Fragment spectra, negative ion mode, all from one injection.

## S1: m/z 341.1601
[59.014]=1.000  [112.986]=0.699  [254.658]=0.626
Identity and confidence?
Best ion formula, uncertain: C17H25O7-. This scan alone may not settle the call. The spectrum may be mixed. RT 874 s. Collision energy 30.

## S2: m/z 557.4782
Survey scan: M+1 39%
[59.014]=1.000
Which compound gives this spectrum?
Best ion formula, uncertain: C33H65O6-. Estimated probability 0.60. RT 873 s. Collision energy 30.
Peak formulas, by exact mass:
- m/z 59.014 C2H3O2-

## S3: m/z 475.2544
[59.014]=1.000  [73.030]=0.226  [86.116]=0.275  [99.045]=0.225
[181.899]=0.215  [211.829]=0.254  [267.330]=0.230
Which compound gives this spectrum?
Ion formula C23H39O10-; adduct and structure open. This scan alone may not settle the call. Estimated probability 0.92. The spectrum may be mixed. RT 873 s. Collision energy 30.
Peak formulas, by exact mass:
- m/z 59.014 C2H3O2-
- m/z 73.030 C3H5O2-
- m/z 99.045 C5H7O2-

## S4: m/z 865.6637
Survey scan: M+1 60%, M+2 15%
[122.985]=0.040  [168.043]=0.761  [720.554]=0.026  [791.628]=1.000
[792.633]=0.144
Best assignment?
A weak lead: SM 39:0;O4, C44H91N2O8P, [M+CH3COO]-. Estimated probability 0.75. RT 873 s. Collision energy 30.
Peak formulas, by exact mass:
- m/z 168.043 C4H11NO4P-
- m/z 791.628 C43H88N2O8P-

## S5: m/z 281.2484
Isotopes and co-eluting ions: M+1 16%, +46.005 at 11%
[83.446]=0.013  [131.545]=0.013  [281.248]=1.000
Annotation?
Best ion formula, uncertain: C18H33O2-. This scan alone may not settle the call. RT 874 s. Collision energy 30.

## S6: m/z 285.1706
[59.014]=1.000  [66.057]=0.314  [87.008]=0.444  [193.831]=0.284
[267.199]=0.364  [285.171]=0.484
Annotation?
Best ion formula, uncertain: C15H25O5-. Estimated probability 0.90. The spectrum may be mixed. RT 873 s. Collision energy 30.
Peak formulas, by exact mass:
- m/z 59.014 C2H3O2-
- m/z 87.008 C3H3O3-
- m/z 285.171 C15H25O5- precursor

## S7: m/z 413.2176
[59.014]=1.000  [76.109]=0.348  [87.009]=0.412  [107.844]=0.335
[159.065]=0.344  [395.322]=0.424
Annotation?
Best ion formula, uncertain: C21H33O8-. Some main peaks are unassigned, so the spectrum may be mixed. The spectrum may be mixed. RT 873 s. Collision energy 30.

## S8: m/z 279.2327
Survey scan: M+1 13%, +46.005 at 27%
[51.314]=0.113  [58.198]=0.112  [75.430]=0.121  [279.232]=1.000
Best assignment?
Best ion formula, uncertain: C18H31O2-. This scan alone may not settle the call. RT 873 s. Collision energy 30.

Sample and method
Organism or sample type: Caenorhabditis elegans
MS platform: Thermo Orbitrap ID-X Tribrid
Material: whole worms (day 1 adults)
Method: negative mode lipidomics, C18
Time: day 1 adult
Medium: NGM plates with OP50, 51 mM NaCl
Genotype: wild type
Sample: sample source: C.Elegans tissue
Dataset: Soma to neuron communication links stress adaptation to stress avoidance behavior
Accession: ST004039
